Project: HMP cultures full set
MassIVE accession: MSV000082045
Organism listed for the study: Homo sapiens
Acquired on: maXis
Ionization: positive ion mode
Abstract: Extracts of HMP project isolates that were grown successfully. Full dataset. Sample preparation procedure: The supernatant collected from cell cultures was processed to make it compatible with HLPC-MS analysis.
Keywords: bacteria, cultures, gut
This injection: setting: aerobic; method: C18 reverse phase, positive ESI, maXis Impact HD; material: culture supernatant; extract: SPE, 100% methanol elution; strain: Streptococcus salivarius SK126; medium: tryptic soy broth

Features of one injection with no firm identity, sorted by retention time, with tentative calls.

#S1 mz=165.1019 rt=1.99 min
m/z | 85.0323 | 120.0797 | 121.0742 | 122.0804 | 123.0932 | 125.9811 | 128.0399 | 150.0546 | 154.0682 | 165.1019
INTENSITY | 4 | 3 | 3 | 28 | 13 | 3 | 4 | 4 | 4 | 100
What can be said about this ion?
Best ion formula, uncertain: C9H13N2O+. This scan alone may not settle the call.

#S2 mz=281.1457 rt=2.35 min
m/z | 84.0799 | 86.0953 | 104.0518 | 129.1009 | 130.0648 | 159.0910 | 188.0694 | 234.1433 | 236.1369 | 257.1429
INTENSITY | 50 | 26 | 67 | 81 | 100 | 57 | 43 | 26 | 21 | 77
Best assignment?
By mass alone: 86.0953 C5H12N+, 84.0799 C5H10N+.

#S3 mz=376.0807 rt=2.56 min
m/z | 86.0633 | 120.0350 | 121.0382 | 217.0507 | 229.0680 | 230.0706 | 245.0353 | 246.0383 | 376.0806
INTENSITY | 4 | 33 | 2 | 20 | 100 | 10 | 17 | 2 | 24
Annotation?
Formula candidates: C13H18N3O8S+, score 0.37.

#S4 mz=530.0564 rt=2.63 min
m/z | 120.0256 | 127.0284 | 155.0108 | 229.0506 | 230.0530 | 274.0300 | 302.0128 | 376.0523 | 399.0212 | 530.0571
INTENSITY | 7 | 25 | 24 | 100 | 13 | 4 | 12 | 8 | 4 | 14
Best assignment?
Formula candidates: C15H22N3O14P2+, score 0.25.

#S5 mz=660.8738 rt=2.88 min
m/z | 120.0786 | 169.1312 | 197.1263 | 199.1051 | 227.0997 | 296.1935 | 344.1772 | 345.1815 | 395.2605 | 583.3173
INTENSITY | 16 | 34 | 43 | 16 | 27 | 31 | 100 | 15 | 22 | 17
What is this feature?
Unknown.

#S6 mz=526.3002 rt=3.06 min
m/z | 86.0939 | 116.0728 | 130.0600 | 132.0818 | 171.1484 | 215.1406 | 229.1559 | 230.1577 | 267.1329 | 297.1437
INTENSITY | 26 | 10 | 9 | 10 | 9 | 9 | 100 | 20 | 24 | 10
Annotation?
Unknown.

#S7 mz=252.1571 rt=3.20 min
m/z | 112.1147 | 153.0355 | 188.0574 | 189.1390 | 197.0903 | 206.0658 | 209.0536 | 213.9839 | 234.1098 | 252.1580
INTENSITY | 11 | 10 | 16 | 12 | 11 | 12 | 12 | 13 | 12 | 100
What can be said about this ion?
Composition C12H23NNaO3+; not identified further. This ion alone may not settle the call.

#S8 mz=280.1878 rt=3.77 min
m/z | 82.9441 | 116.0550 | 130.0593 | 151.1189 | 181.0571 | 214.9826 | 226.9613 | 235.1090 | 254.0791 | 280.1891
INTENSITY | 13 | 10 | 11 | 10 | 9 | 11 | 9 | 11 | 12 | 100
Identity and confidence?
Composition C14H27NNaO3+; not identified further. This ion alone may not settle the call.
